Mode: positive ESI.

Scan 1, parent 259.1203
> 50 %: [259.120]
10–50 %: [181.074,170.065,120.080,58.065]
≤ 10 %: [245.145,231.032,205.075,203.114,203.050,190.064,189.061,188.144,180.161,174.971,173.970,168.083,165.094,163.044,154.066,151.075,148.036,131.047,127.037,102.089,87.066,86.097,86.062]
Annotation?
Precursor loses C6H6 to 181.074. The ion is C18H15N2+. This scan alone may not settle the call. tR 93 s.

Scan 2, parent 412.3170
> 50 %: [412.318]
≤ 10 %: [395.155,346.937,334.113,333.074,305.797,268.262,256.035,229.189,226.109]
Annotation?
The ion is C27H42NO2+. This scan alone may not settle the call. tR 97 s.

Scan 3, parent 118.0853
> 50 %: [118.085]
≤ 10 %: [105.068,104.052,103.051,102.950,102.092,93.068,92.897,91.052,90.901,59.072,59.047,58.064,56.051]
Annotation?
Precursor loses C2H4O2 to 58.064. Peaks explained: 58.064 C3H8N+, 56.051 C3H6N+. The ion is C5H12NO2+. tR 99 s.

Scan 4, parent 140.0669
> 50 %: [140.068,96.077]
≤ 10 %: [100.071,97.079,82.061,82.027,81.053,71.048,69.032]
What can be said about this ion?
Precursor loses CO2 to 96.077. Main product ions: 96.077 C4H11NNa+, 82.061 C3H9NNa+, 71.048 C4H7O+. Best ion formula, uncertain: C5H11NNaO2+. Confidence 0.87. tR 99 s.

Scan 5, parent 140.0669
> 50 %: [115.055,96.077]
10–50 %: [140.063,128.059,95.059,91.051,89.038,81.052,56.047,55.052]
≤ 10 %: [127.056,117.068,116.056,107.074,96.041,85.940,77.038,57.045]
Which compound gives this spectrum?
Precursor loses CO2 to 96.077. Best ion formula, uncertain: C5H11NNaO2+. This scan alone may not settle the call. Some main peaks are unassigned, so the spectrum may be mixed. tR 99 s.

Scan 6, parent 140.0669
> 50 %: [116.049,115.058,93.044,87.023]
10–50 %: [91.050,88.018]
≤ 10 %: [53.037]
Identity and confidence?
Best ion formula, uncertain: C5H11NNaO2+. This scan alone may not settle the call. Some main peaks are unassigned, so the spectrum may be mixed. tR 100 s.

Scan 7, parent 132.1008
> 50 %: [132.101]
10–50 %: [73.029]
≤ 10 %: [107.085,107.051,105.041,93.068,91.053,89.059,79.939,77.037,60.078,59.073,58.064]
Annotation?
The ion is C6H14NO2+. This scan alone may not settle the call. tR 101 s.

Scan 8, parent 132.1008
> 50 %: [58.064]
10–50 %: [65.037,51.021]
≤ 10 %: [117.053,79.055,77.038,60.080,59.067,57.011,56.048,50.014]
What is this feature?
The ion is C6H14NO2+. This scan alone may not settle the call. Confidence 0.98. tR 101 s.
Chance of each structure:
Alanine betaine, CC(C(=O)[O-])[N+](C)(C)C as [M+H]+ (30%)
(2-methoxy-2-oxoethyl)-trimethylazanium, COC(=O)C[N+](C)(C)C as [M]+ (6%)
Beta-alanine betaine, C[N+](C)(C)CCC(=O)[O-] as [M+H]+ (4%)
(3-hydroxy-2-oxopropyl)-trimethylazanium, C[N+](C)(C)CC(=O)CO as [M]+ (3%)
something else (57%)

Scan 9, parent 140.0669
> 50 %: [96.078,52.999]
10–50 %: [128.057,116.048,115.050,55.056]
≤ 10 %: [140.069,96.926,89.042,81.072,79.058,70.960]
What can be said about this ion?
Precursor loses CO2 to 96.078. Best ion formula, uncertain: C5H11NNaO2+. This scan alone may not settle the call. Confidence 0.85. tR 102 s.

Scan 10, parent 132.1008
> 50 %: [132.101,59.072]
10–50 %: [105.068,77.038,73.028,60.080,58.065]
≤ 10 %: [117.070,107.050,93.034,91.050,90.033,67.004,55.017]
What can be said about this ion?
Precursor loses C3H9N to 73.028. Fragment formulas: 73.028 C3H5O2+, 58.065 C3H8N+. C6H14NO2+; most likely C6H13NO2 as [M+H]+. No structure assigned. Confidence 0.88. tR 103 s.
Chance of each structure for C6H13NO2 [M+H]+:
Beta-alanine betaine, C[N+](C)(C)CCC(=O)[O-] (54%)
something else (46%)

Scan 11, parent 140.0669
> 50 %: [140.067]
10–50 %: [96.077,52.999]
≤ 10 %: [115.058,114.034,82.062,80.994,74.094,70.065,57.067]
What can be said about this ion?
Precursor loses CO2 to 96.077. C5H11NNaO2+; most likely C5H11NO2 as [M+Na]+. No structure assigned. Confidence 0.82. tR 103 s.

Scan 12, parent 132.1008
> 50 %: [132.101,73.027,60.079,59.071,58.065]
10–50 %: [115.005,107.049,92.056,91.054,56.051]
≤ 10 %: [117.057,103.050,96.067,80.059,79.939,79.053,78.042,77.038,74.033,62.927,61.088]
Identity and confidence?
Precursor loses C3H9N to 73.027. The ion is C6H14NO2+. This scan alone may not settle the call. Confidence 0.98. tR 108 s.
Chance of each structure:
(2-hydroxy-3-oxopropyl)-trimethylazanium, C[N+](C)(C)CC(O)C=O as [M]+ (17%)
Beta-alanine betaine, C[N+](C)(C)CCC(=O)[O-] as [M+H]+ (13%)
something else (70%)

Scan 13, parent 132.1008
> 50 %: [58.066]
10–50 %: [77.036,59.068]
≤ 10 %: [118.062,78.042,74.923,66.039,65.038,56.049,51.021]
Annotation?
The ion is C6H14NO2+. This scan alone may not settle the call. Confidence 0.98. tR 108 s.
Chance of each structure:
Alanine betaine, CC(C(=O)[O-])[N+](C)(C)C as [M+H]+ (30%)
(2-methoxy-2-oxoethyl)-trimethylazanium, COC(=O)C[N+](C)(C)C as [M]+ (6%)
Beta-alanine betaine, C[N+](C)(C)CCC(=O)[O-] as [M+H]+ (4%)
(3-hydroxy-2-oxopropyl)-trimethylazanium, C[N+](C)(C)CC(=O)CO as [M]+ (3%)
something else (57%)

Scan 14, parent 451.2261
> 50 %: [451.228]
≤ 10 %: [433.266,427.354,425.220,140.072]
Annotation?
The ion is C22H36NaO8+. Another ion of the same compound would help confirm this. tR 112 s.

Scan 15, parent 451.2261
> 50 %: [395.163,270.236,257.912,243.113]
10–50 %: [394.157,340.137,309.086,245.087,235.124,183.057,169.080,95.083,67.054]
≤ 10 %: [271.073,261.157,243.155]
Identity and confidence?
Precursor loses C4H8 to 395.163. C22H36NaO8+; most likely C22H36O8 as [M+Na]+. No structure assigned. Another ion of the same compound would help confirm this. Confidence 0.81. tR 112 s.

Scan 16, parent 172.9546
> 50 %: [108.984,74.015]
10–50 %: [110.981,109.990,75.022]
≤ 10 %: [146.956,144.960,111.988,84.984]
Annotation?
Assigned ions: 144.960 C6H3Cl2+, 84.984 C4H2Cl+. Best ion formula, uncertain: C7H3Cl2O+. Confidence 0.60. tR 112 s.
Chance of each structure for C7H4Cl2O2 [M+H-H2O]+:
2,6-dichlorobenzoic acid, O=C(O)c1c(Cl)cccc1Cl (45%)
something else (55%)

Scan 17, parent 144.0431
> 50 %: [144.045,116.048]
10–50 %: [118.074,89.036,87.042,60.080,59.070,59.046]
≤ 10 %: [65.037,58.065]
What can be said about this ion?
Precursor loses CO to 116.048. The ion is C9H6NO+. This scan alone may not settle the call. tR 116 s.

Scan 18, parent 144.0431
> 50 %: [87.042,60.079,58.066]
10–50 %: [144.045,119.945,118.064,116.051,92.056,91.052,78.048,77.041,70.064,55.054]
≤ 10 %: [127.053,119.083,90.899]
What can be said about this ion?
Best ion formula, uncertain: C9H6NO+. This scan alone may not settle the call. Some main peaks are unassigned, so the spectrum may be mixed. tR 116 s.

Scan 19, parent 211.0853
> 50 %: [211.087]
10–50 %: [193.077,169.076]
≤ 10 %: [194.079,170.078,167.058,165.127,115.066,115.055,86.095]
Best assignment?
Precursor loses C2H2O to 169.076. [M+H]+ of C13H10N2O, probably 1-acetyl beta carboline, CC(=O)c1nccc2c1[nH]c1ccccc12. Likely class: Harmala alkaloids. This scan alone may not settle the call. Confidence 0.88. tR 117 s.
Chance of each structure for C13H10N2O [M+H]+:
1-acetyl beta carboline, CC(=O)c1nccc2c1[nH]c1ccccc12 (88%)
something else (12%)

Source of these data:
Organism: Antarctic bacteria
Acquired on: Agilent QTOF
Study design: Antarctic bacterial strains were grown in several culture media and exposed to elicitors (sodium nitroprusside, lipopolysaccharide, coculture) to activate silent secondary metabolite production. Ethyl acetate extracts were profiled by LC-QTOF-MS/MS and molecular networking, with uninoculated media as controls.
Treatment: sodium nitroprusside (SNP)
Data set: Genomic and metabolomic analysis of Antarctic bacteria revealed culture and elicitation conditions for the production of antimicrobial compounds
